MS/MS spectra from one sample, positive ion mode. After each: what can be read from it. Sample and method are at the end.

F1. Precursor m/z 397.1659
- 245.1171 | 100.00 (C15H17O3+ loss of C8H8O3)
- 175.0389 | 87.06 (C10H7O3+)
- 397.1655 | 51.42 (C23H25O6+ (precursor))
- 327.0862 | 40.50 (C18H15O6+ loss of C5H10)
- 123.0442 | 39.26 (C7H7O2+)
- 147.0441 | 21.89 (C9H7O2+)
- 246.1207 | 20.73
- 165.0545 | 17.65 (C9H9O3+)
- 205.0497 | 14.62 (C11H9O4+ loss of C12H16O2)
- 163.0390 | 13.29 (C9H7O3+)
- 177.0549 | 12.74 (C10H9O3+)
- 151.0391 | 12.56 (C8H7O3+)
- 125.0961 | 10.99
- 95.0860 | 10.61 (C7H11+)
- 176.0423 | 9.81
- 189.0546 | 9.70 (C11H9O3+)
- 107.0859 | 9.63 (C8H11+)
- 99.0445 | 9.06 (C5H7O2+)
- 328.0890 | 9.03
- 109.1015 | 8.71 (C8H13+)
- 209.1170 | 8.04 (C12H17O3+ loss of C11H8O3)
- 93.0705 | 7.68 (C7H9+)
Best ion formula, uncertain: C23H25O6+. Eluted at 3.9 min.

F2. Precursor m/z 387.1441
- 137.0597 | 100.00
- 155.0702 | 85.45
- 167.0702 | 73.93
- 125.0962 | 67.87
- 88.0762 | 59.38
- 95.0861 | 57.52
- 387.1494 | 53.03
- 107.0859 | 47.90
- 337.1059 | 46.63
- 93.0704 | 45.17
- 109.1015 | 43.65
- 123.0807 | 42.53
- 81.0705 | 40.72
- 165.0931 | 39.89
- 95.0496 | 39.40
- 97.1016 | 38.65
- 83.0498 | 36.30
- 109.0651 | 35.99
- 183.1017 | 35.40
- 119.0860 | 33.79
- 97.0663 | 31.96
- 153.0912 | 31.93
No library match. No confident formula. Low-mass fragments fit 155.0702 C8H11O3+, 119.0860 C9H11+, 109.1015 C8H13+, 109.0651 C7H9O+, 107.0859 C8H11+, 97.1016 C7H13+, 95.0861 C7H11+, 95.0496 C6H7O+, 93.0704 C7H9+, 88.0762 C4H10NO+, 83.0498 C5H7O+, 81.0705 C6H9+. Eluted at 4.0 min.

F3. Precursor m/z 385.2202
- 385.2205 | 100.00 (C20H33O7+ (precursor))
- 95.0860 | 49.37 (C7H11+)
- 125.0962 | 30.00
- 88.0762 | 27.05
- 97.1016 | 20.10 (C7H13+)
- 189.1121 | 17.43 (C9H17O4+ loss of C11H16O3)
- 137.0597 | 13.75 (C8H9O2+)
- 107.0859 | 13.49 (C8H11+)
- 99.0445 | 11.52 (C5H7O2+)
- 227.1274 | 11.40 (C12H19O4+ loss of C8H14O3)
- 83.0861 | 11.29 (C6H11+)
- 167.0726 | 11.05
- 109.1028 | 10.71
- 81.0705 | 10.53 (C6H9+)
- 337.1069 | 9.81
- 111.0808 | 9.72 (C7H11O+)
- 93.0704 | 9.34 (C7H9+)
- 97.0651 | 9.23 (C6H9O+)
- 153.0909 | 8.07 (C9H13O2+)
- 123.1185 | 7.15
- 119.0859 | 6.67 (C9H11+)
- 153.0548 | 6.58 (C8H9O3+)
Best ion formula, uncertain: C20H33O7+. This ion alone may not settle the call. Eluted at 4.0 min.

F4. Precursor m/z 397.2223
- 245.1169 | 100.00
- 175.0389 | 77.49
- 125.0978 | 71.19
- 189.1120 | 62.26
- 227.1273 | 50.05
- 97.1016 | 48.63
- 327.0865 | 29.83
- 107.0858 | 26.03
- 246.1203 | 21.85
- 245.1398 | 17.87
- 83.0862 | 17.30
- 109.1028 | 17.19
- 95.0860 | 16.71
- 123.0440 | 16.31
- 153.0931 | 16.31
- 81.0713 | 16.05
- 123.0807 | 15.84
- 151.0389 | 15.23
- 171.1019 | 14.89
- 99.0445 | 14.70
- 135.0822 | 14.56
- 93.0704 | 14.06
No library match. No confident formula. Low-mass fragments fit 171.1019 C9H15O3+, 123.0440 C7H7O2+, 107.0858 C8H11+, 99.0445 C5H7O2+, 97.1016 C7H13+, 95.0860 C7H11+, 93.0704 C7H9+, 83.0862 C6H11+. Eluted at 4.0 min.

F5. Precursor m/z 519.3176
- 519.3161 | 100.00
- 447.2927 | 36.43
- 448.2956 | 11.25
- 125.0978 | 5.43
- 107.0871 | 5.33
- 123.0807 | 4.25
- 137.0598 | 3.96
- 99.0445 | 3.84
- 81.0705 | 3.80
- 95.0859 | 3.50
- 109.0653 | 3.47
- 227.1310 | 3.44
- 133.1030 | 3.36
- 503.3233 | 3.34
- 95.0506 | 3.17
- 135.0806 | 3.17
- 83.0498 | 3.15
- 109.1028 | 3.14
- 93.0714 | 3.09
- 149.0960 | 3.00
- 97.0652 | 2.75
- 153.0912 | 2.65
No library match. No confident formula. Low-mass fragments fit 149.0960 C10H13O+, 109.0653 C7H9O+, 99.0445 C5H7O2+, 97.0652 C6H9O+, 95.0859 C7H11+, 83.0498 C5H7O+, 81.0705 C6H9+. Eluted at 4.0 min.

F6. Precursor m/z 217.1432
- 125.0962 | 100.00
- 97.1016 | 77.69 (C7H13+ loss of C4H8O4)
- 217.1430 | 37.52 (C11H21O4+ (precursor))
- 107.0858 | 36.18 (C8H11+ loss of C3H10O4)
- 135.0804 | 28.30
- 153.0909 | 23.52 (C9H13O2+ loss of C2H8O2)
- 83.0861 | 21.01 (C6H11+ loss of C5H10O4)
- 126.0995 | 11.08
- 171.1379 | 10.48 (C10H19O2+ loss of CH2O2)
- 93.0703 | 10.24 (C7H9+ loss of C4H12O4)
- 79.0548 | 8.65 (C6H7+ loss of C5H14O4)
- 98.1049 | 7.56
- 81.0705 | 6.55 (C6H9+ loss of C5H12O4)
- 171.1015 | 6.34 (C9H15O3+ loss of C2H6O)
- 189.1119 | 5.89 (C9H17O4+ loss of C2H4)
- 143.1067 | 4.74 (C8H15O2+ loss of C3H6O2)
- 109.1014 | 3.86
- 154.0942 | 3.63
- 108.0892 | 3.52
- 111.0808 | 3.28
- 136.0839 | 3.11
- 117.0699 | 3.11
[M+H]+ of C11H20O4; best candidate, uncertain: azelaic acid monoethyl ester, CCOC(=O)CCCCCCCC(=O)O. Eluted at 4.0 min.
Structure candidates for C11H20O4 [M+H]+, most likely first: azelaic acid monoethyl ester, CCOC(=O)CCCCCCCC(=O)O (55%); Undecanedioic acid, O=C(O)CCCCCCCCCC(=O)O (3%); not listed (42%)

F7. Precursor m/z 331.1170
- 331.1172 | 100.00 (C18H19O6+ (precursor))
- 137.0597 | 36.30 (C8H9O2+ loss of C10H10O4)
- 167.0702 | 34.81 (C9H11O3+ loss of C9H8O3)
- 149.0597 | 25.71 (C9H9O2+ loss of C9H10O4)
- 81.0704 | 15.39 (C6H9+)
- 288.0990 | 11.80 (C16H16O5+•)
- 95.0860 | 11.63 (C7H11+)
- 211.0750 | 10.72 (C14H11O2+ loss of C4H8O4)
- 99.0445 | 10.52 (C5H7O2+)
- 107.0871 | 9.74
- 93.0703 | 9.20 (C7H9+)
- 271.1007 | 9.14
- 313.2214 | 8.56
- 109.0651 | 7.71 (C7H9O+)
- 183.0829 | 7.20
- 109.1015 | 7.12 (C8H13+)
- 203.1069 | 7.04 (C13H15O2+ loss of C5H4O4)
- 121.0665 | 6.43
- 175.1118 | 6.22 (C12H15O+ loss of C6H4O5)
- 159.1189 | 6.21
- 97.0654 | 6.16 (C6H9O+)
- 149.0963 | 6.10 (C10H13O+ loss of C8H6O5)
Ion C18H19O6+, likely [M+H]+ of C18H18O6; structure open. Eluted at 4.0 min.

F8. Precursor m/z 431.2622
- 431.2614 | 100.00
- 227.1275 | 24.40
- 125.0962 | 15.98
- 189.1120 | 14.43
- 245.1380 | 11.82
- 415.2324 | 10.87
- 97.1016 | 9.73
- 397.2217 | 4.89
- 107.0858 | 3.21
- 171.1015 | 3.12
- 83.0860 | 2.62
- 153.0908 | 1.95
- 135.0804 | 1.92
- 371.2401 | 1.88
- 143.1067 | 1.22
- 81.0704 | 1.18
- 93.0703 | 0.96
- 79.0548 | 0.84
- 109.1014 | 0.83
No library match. Candidate ion formulas, none certain: C22H39O8+ (score 0.29, explains 97%). Low-mass fragments fit 107.0858 C8H11+, 97.1016 C7H13+, 83.0860 C6H11+. Eluted at 4.0 min.

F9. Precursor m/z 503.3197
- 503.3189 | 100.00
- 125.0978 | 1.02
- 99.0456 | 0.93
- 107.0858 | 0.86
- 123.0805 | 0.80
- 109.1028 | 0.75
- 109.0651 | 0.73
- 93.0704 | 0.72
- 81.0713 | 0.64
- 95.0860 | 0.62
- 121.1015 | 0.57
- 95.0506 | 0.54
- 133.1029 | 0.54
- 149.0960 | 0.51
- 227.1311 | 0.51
Best ion formula, uncertain: C24H48NaO9+. This ion alone may not settle the call. Eluted at 4.0 min.

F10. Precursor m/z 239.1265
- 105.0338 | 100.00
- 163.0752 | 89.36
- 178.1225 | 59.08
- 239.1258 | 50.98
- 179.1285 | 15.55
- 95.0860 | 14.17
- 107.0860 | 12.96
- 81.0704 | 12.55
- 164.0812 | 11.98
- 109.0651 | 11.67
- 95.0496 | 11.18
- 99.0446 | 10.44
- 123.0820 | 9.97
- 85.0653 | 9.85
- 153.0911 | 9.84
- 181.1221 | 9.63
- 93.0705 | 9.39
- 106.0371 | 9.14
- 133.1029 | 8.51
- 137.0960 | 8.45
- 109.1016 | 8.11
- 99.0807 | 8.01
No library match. No confident formula. Low-mass fragments fit 137.0960 C9H13O+, 109.1016 C8H13+, 109.0651 C7H9O+, 107.0860 C8H11+, 99.0807 C6H11O+, 99.0446 C5H7O2+, 95.0860 C7H11+, 95.0496 C6H7O+, 93.0705 C7H9+, 85.0653 C5H9O+, 81.0704 C6H9+. Eluted at 4.0 min.

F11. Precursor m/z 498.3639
- 115.0756 | 100.00 (C6H11O2+)
- 117.0912 | 98.78 (C6H13O2+)
- 175.1328 | 39.31 (C9H19O3+)
- 97.0652 | 18.29 (C6H9O+)
- 233.1745 | 16.15 (C12H25O4+)
- 173.1173 | 7.55 (C9H17O3+)
- 447.3466 | 7.35
- 116.0790 | 7.17
- 118.0945 | 7.07
- 101.0600 | 6.59 (C5H9O2+)
- 99.0809 | 5.96 (C6H11O+)
- 231.1588 | 5.25 (C12H23O4+)
- 101.0964 | 5.20 (C6H13O+)
- 176.1363 | 4.53
- 137.0597 | 3.75
- 125.0963 | 3.57
- 291.2171 | 3.43
- 87.0447 | 3.35
- 99.0446 | 3.25
Ion C24H52NO9+, likely [M+NH4]+ of C24H48O9; structure open. Eluted at 4.0 min.

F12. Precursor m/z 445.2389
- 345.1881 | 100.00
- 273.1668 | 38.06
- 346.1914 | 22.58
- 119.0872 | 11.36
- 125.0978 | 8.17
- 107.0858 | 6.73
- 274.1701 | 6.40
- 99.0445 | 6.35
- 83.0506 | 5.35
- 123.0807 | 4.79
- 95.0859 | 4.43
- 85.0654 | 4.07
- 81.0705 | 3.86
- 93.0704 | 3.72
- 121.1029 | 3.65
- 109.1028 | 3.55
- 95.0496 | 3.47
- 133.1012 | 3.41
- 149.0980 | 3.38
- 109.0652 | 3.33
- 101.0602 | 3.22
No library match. No confident formula. Low-mass fragments fit 107.0858 C8H11+, 99.0445 C5H7O2+. Eluted at 4.0 min.

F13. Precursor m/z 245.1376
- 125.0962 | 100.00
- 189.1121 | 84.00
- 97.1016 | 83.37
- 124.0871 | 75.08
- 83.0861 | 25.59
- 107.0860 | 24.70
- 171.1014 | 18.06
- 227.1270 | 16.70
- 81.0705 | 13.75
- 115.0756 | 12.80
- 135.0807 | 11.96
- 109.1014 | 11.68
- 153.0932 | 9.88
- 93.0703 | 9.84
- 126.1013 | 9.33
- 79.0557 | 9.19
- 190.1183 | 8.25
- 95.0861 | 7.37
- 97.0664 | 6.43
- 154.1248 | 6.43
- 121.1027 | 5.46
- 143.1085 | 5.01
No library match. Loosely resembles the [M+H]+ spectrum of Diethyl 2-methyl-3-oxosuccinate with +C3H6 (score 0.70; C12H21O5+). Candidate ion formulas, none certain: C12H21O5+ (score 0.81, explains 72%). Top candidate: [M+H]+ of C12H20O5. Assuming C12H21O5+: assigned ions: 227.1270 C12H19O4+, 189.1121 C9H17O4+, 171.1014 C9H15O3+, 115.0756 C6H11O2+, 109.1014 C8H13+, 107.0860 C8H11+, 97.1016 C7H13+, 95.0861 C7H11+, 93.0703 C7H9+, 83.0861 C6H11+, 81.0705 C6H9+. Precursor loses H2O to 227.1270, C6H10O5 to 83.0861. Eluted at 4.1 min.

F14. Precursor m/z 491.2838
- 201.1120 | 100.00 (C10H17O4+)
- 129.0547 | 66.26 (C6H9O3+)
- 147.0651 | 51.32 (C6H11O4+)
- 111.0443 | 47.88 (C6H7O2+)
- 101.0601 | 31.81 (C5H9O2+)
- 335.1824 | 24.68
- 183.1016 | 20.15 (C10H15O3+)
- 125.0964 | 12.26
- 202.1151 | 12.09
- 83.0497 | 8.97 (C5H7O+)
- 107.0860 | 8.48 (C8H11+)
- 227.1275 | 8.39 (C12H19O4+)
- 329.1582 | 8.25
- 93.0703 | 6.87 (C7H9+)
- 149.0959 | 6.51 (C10H13O+)
- 175.1118 | 6.45 (C12H15O+)
- 95.0860 | 6.26 (C7H11+)
- 121.1013 | 6.21 (C9H13+)
- 336.1863 | 6.20
- 245.1371 | 6.04
- 99.0445 | 6.02 (C5H7O2+)
- 133.1014 | 5.97 (C10H13+)
[M+H]+ of C24H42O10; best candidate, uncertain: O=C(CCCCC(=O)OCCCCOC(=O)CCCCC(=O)OCCCCO)OCCCCO. Eluted at 4.1 min.
Structure candidates for C24H42O10 [M+H]+, most likely first: O=C(CCCCC(=O)OCCCCOC(=O)CCCCC(=O)OCCCCO)OCCCCO (68%); not listed (32%)

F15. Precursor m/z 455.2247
- 455.2254 | 100.00 (C21H36NaO9+ (precursor))
- 101.0601 | 15.36 (C5H9O2+)
- 117.0913 | 8.64 (C6H13O2+)
- 125.0962 | 4.57
- 93.0703 | 3.13 (C7H9+)
- 99.0445 | 3.09 (C5H7O2+)
- 175.1328 | 3.03 (C9H19O3+)
- 107.0858 | 3.00 (C8H11+)
- 81.0712 | 2.91
- 121.1014 | 2.84 (C9H13+)
- 115.0756 | 2.84 (C6H11O2+)
- 95.0859 | 2.68 (C7H11+)
- 111.0820 | 2.61
- 133.1014 | 2.44 (C10H13+)
- 109.1014 | 2.43 (C8H13+)
- 83.0861 | 2.35 (C6H11+)
- 97.1017 | 2.35 (C7H13+)
- 123.0806 | 2.25
- 149.0981 | 2.14
- 167.1066 | 2.09 (C10H15O2+)
- 227.1311 | 2.07
- 109.0663 | 2.07
Best ion formula, uncertain: C21H36NaO9+. Eluted at 4.1 min.

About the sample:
Listed for the study as a whole: Homo sapiens, environmental samples
Mass spectrometer: Orbitrap (Q-Exactive)
Study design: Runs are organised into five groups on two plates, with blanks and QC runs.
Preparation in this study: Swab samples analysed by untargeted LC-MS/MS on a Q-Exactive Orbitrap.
Sample: material: swab
